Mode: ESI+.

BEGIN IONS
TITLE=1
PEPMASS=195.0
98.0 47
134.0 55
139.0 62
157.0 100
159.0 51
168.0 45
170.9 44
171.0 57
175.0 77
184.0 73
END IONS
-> Reads as inorganic or metal-containing ion. Estimated probability 0.65. It comes off at 9.8 min.

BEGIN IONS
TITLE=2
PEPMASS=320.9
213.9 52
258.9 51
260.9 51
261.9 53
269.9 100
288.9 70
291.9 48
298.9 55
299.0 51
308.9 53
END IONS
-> Reads as inorganic or metal-containing ion. Estimated probability 0.65. It comes off at 10.1 min.

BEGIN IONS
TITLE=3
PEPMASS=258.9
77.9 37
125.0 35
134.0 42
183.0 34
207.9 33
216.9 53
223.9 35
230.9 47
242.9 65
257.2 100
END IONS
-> Reads as inorganic or metal-containing ion. Estimated probability 0.65. It comes off at 10.1 min.

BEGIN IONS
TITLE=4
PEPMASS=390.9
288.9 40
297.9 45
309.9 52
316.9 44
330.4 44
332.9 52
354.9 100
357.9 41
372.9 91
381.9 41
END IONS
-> Reads as inorganic or metal-containing ion. Estimated probability 0.65. It comes off at 10.0 min.

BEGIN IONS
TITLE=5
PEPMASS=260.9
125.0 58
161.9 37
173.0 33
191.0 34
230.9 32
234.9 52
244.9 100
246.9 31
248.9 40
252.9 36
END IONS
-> Reads as inorganic or metal-containing ion. Estimated probability 0.65. It comes off at 9.5 min.

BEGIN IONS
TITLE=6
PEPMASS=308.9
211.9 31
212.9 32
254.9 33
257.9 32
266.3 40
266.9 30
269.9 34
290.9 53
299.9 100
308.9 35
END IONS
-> Reads as inorganic or metal-containing ion. Estimated probability 0.65. It comes off at 9.9 min.

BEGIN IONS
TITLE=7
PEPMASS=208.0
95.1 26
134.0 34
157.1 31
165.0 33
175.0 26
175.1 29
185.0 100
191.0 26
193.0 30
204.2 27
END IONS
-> Reads as inorganic or metal-containing ion. Estimated probability 0.65. It comes off at 10.0 min.

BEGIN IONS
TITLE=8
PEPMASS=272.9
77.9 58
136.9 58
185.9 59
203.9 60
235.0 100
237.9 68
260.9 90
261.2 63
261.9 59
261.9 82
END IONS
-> Reads as inorganic or metal-containing ion. Estimated probability 0.65. It comes off at 9.5 min.

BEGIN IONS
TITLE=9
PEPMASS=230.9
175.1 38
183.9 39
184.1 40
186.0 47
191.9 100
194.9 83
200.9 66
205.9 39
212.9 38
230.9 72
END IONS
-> Reads as inorganic or metal-containing ion. Estimated probability 0.65. It comes off at 10.0 min.

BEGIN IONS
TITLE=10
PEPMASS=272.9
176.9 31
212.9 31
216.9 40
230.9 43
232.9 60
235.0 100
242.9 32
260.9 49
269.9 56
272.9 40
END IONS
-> Reads as inorganic or metal-containing ion. Estimated probability 0.65. It comes off at 9.8 min.

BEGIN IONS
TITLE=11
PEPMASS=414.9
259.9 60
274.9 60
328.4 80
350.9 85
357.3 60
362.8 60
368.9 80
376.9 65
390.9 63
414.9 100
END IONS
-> Reads as inorganic or metal-containing ion. Estimated probability 0.65. It comes off at 9.9 min.

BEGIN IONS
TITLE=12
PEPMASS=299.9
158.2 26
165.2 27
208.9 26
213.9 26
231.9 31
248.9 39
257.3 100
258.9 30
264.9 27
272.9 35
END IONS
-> Reads as inorganic or metal-containing ion. Estimated probability 0.65. It comes off at 9.4 min.

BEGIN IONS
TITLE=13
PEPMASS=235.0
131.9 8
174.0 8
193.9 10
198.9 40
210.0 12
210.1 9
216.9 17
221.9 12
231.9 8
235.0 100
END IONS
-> Reads as inorganic or metal-containing ion. Estimated probability 0.65. It comes off at 9.8 min.

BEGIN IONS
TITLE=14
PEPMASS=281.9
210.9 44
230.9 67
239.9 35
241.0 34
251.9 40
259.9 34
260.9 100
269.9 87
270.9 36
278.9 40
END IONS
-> Reads as inorganic or metal-containing ion. Estimated probability 0.65. It comes off at 10.1 min.

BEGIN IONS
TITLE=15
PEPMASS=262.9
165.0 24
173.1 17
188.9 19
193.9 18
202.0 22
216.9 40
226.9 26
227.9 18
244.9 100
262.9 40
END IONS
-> Reads as inorganic or metal-containing ion. Estimated probability 0.65. It comes off at 9.5 min.

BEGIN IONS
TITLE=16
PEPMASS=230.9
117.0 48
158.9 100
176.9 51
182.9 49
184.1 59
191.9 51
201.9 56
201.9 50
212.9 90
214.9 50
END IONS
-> Reads as inorganic or metal-containing ion. Estimated probability 0.65. It comes off at 9.5 min.

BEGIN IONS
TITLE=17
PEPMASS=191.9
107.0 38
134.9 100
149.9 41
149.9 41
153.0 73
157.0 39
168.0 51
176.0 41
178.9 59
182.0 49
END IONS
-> Reads as inorganic or metal-containing ion. Estimated probability 0.65. It comes off at 9.6 min.

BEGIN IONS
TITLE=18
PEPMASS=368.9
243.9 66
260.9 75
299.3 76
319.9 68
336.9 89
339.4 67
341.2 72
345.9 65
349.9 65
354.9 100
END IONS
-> Reads as inorganic or metal-containing ion. Estimated probability 0.65. It comes off at 9.7 min.

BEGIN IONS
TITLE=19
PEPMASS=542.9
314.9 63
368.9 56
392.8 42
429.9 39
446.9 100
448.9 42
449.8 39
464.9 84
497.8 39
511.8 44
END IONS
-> Reads as inorganic or metal-containing ion. Estimated probability 0.65. It comes off at 9.8 min.

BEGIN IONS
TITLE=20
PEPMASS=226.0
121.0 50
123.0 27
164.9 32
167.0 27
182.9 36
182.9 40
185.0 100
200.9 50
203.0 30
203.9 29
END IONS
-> Reads as inorganic or metal-containing ion. Estimated probability 0.65. It comes off at 10.0 min.

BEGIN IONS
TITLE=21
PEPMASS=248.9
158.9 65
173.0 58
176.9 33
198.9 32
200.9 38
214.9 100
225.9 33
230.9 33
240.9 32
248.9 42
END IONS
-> Reads as inorganic or metal-containing ion. Estimated probability 0.65. It comes off at 9.7 min.

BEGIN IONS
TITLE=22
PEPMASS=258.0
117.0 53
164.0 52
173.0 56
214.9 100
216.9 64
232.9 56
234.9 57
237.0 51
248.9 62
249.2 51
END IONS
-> Reads as inorganic or metal-containing ion. Estimated probability 0.65. It comes off at 9.9 min.

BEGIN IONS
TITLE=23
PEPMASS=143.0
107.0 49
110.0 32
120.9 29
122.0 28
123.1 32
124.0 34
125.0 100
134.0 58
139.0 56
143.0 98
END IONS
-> Reads as inorganic or metal-containing ion. Estimated probability 0.65. It comes off at 9.4 min.

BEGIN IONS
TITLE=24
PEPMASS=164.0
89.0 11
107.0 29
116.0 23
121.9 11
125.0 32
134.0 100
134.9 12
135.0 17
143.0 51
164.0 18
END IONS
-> Reads as inorganic or metal-containing ion. Estimated probability 0.65. It comes off at 9.3 min.

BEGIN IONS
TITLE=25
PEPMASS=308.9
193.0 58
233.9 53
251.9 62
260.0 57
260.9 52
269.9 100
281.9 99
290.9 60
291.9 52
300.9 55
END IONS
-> Reads as inorganic or metal-containing ion. Estimated probability 0.65. It comes off at 9.4 min.

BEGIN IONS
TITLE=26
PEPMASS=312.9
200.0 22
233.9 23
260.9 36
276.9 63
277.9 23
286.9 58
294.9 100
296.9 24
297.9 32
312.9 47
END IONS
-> Reads as inorganic or metal-containing ion. Estimated probability 0.65. It comes off at 9.9 min.

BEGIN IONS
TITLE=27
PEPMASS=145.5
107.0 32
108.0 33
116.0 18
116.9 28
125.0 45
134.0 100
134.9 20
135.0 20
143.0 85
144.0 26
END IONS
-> Reads as inorganic or metal-containing ion. Estimated probability 0.80. It comes off at 9.7 min.

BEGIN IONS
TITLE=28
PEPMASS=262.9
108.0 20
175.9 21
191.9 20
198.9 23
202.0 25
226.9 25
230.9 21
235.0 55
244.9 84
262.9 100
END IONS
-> Reads as inorganic or metal-containing ion. Estimated probability 0.65. It comes off at 10.3 min.

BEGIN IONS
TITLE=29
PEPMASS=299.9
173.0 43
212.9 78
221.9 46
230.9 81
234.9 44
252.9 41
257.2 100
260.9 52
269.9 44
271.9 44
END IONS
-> Reads as inorganic or metal-containing ion. Estimated probability 0.65. It comes off at 10.1 min.

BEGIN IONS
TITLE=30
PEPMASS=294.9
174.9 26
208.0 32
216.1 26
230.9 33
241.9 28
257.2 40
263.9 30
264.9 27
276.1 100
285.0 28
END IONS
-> Reads as inorganic or metal-containing ion. Estimated probability 0.65. It comes off at 9.4 min.

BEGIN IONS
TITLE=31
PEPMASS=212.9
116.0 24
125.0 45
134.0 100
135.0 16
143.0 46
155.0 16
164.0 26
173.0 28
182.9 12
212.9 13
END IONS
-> Reads as inorganic or metal-containing ion. Estimated probability 0.65. It comes off at 9.8 min.

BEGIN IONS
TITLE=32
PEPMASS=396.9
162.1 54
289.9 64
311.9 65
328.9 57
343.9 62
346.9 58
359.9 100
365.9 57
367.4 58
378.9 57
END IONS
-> Reads as inorganic or metal-containing ion. Estimated probability 0.65. It comes off at 9.5 min.

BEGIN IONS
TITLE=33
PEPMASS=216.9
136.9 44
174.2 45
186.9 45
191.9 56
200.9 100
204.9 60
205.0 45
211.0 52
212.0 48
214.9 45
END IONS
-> Reads as inorganic or metal-containing ion. Estimated probability 0.65. It comes off at 9.8 min.

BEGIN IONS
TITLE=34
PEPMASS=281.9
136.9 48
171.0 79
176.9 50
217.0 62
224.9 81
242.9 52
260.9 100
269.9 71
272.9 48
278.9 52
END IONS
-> Reads as inorganic or metal-containing ion. Estimated probability 0.65. It comes off at 9.3 min.

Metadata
Instrument: maXis
Sample metadata: material: plant feed; dose: 2 mg per 100 uL; run type: medium control
Title: Autism MIA mouse model 20140808
MassIVE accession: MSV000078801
